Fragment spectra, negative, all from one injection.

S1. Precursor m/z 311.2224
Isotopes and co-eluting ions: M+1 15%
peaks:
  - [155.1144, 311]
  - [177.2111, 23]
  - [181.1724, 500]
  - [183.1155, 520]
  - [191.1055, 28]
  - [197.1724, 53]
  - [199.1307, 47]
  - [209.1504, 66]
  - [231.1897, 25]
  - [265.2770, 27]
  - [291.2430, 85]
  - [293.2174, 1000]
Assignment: Tentative composition C18H31O4-. Much of the strong signal is not assigned to this ion. Retention 4405 s. CE 35.

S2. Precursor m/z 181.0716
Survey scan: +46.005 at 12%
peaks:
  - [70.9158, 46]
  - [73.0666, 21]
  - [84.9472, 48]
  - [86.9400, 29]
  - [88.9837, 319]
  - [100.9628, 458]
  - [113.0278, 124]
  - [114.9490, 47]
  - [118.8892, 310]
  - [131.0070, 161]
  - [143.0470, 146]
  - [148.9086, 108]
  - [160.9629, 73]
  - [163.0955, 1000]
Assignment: Tentative composition C6H13O6-. Much of the strong signal is not assigned to this ion. Retention 4405 s. CE 35.

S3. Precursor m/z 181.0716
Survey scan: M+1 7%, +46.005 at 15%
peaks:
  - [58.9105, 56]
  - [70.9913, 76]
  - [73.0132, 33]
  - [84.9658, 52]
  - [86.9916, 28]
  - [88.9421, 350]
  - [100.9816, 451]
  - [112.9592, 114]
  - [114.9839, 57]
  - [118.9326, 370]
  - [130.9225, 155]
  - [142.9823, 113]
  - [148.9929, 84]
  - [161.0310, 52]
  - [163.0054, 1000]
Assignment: Tentative composition C6H13O6-. A better scan would help confirm this. Much of the strong signal is not assigned to this ion. Retention 4409 s. CE 35.

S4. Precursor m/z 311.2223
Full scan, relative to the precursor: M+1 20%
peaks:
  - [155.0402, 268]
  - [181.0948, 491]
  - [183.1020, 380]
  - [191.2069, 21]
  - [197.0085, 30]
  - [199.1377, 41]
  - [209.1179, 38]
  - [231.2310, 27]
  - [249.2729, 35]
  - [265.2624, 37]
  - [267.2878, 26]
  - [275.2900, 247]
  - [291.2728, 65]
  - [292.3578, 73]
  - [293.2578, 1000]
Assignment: Tentative composition C18H31O4-. A better scan would help confirm this. Much of the strong signal is not assigned to this ion. Retention 4409 s. CE 35.

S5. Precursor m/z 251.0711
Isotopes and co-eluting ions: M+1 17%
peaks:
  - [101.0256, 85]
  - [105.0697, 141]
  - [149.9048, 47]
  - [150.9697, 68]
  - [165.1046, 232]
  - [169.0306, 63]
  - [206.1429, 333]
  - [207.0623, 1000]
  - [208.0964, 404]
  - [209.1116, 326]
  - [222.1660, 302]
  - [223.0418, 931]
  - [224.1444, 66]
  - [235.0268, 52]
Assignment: Tentative composition C16H11O3-. A better scan would help confirm this. Retention 4430 s. CE 35.

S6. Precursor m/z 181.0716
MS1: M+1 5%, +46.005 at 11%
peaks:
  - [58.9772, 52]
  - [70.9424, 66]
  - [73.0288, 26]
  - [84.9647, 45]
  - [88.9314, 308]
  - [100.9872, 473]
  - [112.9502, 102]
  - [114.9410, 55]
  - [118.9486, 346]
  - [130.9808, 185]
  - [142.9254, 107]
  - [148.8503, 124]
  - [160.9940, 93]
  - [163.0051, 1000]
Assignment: Tentative composition C6H13O6-. Much of the strong signal is not assigned to this ion. Retention 4430 s. CE 35.

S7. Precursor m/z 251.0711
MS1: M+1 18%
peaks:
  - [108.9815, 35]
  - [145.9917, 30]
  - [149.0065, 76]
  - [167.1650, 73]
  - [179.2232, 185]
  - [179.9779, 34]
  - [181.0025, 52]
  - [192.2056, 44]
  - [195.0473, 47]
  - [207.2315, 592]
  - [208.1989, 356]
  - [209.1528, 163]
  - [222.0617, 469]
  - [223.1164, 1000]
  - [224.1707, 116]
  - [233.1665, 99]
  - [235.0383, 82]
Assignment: Tentative composition C16H11O3-. A better scan would help confirm this. Retention 4434 s. CE 35.

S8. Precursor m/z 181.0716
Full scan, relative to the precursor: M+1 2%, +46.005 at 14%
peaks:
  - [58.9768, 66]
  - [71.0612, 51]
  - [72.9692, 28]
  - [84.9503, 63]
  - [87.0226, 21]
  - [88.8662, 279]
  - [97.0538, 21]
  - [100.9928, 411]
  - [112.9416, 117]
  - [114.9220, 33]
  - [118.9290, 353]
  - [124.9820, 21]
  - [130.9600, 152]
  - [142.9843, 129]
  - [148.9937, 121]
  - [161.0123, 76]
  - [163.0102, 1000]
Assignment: Tentative composition C6H13O6-. Much of the strong signal is not assigned to this ion. Retention 4438 s. CE 35.

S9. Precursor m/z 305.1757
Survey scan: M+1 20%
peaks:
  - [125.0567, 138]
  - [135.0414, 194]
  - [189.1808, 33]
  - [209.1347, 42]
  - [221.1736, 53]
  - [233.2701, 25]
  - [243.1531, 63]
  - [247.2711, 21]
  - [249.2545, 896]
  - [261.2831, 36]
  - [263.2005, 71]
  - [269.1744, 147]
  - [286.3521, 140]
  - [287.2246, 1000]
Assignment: Ion formula C18H25O4-; adduct and structure open. A better scan would help confirm this. Much of the strong signal is not assigned to this ion. Retention 4445 s. CE 35.

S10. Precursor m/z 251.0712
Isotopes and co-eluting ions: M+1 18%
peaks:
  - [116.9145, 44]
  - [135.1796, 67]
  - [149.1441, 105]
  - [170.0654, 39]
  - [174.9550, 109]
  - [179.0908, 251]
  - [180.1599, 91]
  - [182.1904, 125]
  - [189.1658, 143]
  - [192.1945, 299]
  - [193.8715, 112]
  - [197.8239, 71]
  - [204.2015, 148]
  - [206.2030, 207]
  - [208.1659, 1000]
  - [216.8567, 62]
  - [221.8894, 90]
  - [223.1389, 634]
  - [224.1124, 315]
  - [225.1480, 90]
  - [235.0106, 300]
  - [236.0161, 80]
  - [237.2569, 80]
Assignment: Tentative composition C16H11O3-. A better scan would help confirm this. Much of the strong signal is not assigned to this ion. Retention 4445 s. CE 35.

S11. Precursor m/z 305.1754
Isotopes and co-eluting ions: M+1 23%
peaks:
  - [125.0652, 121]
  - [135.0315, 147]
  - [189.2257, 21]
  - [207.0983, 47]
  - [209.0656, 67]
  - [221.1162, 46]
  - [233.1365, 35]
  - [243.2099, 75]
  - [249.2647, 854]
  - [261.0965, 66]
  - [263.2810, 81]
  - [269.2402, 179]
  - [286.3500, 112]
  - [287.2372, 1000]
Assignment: Ion formula C18H25O4-; adduct and structure open. A better scan would help confirm this. Much of the strong signal is not assigned to this ion. Retention 4449 s. CE 35.

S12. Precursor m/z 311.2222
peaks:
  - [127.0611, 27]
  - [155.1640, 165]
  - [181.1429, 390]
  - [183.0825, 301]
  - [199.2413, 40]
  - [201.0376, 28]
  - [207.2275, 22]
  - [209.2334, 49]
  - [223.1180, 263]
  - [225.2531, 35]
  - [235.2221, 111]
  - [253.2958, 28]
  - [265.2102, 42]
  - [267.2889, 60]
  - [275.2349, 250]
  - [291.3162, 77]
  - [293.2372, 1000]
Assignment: Tentative composition C18H31O4-. Much of the strong signal is not assigned to this ion. Retention 4452 s. CE 35.

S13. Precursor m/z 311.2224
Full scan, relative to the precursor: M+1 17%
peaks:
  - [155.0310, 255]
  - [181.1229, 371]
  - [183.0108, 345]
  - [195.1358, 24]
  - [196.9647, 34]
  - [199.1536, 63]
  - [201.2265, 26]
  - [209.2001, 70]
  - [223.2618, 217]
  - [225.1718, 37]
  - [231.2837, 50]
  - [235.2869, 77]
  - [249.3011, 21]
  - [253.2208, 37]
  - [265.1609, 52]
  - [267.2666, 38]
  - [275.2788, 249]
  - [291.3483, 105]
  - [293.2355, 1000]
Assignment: Tentative composition C18H31O4-. Much of the strong signal is not assigned to this ion. Retention 4454 s. CE 35.

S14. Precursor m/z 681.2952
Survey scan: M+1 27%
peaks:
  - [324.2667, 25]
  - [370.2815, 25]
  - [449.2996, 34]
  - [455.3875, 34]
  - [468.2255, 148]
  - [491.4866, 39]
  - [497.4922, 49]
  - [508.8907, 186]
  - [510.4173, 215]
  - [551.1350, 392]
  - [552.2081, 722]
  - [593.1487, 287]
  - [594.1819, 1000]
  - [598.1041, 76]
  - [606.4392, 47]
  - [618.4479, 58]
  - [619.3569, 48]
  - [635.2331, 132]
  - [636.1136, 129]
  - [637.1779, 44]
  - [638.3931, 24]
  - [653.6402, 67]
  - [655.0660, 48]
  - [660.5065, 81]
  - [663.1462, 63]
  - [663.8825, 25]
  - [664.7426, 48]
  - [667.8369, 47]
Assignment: Ranked ion formulas (unconfirmed): C24H50N4O16P-, score 0.44. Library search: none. Retention 4455 s. CE 35.

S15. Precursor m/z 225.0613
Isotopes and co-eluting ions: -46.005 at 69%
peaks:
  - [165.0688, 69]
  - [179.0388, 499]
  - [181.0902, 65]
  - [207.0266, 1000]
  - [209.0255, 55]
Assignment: Ion formula C7H13O8-; adduct and structure open. A better scan would help confirm this. Much of the strong signal is not assigned to this ion. Retention 4455 s. CE 35.

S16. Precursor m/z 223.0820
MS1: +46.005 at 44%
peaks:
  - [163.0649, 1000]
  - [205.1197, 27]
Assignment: C8H15O7-; most likely C8H16O7 as [M-H]-. No structure assigned. Much of the strong signal is not assigned to this ion. Retention 4455 s. CE 35.

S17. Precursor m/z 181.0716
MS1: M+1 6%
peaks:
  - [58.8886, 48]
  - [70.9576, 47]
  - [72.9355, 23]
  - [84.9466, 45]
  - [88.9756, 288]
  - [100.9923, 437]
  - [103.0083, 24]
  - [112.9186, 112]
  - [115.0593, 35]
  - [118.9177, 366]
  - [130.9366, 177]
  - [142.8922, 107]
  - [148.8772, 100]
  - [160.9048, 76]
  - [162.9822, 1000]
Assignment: Tentative composition C6H13O6-. Much of the strong signal is not assigned to this ion. Retention 4462 s. CE 35.

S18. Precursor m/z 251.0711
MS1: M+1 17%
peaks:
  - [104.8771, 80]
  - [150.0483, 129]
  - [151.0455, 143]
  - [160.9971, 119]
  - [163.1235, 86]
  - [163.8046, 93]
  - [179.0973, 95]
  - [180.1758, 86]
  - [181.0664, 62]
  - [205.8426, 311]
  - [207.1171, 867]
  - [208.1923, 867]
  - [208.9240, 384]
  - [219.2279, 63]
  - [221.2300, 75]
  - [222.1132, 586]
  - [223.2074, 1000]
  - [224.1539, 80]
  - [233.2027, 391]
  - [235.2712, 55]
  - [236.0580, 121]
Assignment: Tentative composition C16H11O3-. Retention 4465 s. CE 35.

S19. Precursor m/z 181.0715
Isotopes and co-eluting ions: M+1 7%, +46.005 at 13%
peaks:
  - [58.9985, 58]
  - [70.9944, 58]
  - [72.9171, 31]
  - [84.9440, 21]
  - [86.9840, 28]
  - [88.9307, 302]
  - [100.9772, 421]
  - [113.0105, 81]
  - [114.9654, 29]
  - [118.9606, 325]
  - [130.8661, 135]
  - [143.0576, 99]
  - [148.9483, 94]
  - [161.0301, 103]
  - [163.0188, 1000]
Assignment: Tentative composition C6H13O6-. Much of the strong signal is not assigned to this ion. Retention 4469 s. CE 35.

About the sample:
Listed for the study as a whole: Petroselinum crispum, blank sample
Mass spectrometer: LTQ-FT (Thermo Fisher Scientific)
Run details: cultivar: Paramount; tissue: shoot; treatment: cultivation shelf grown; organism: Petroselinum crispum
Title: LC-MS analysis of parsley
Accession: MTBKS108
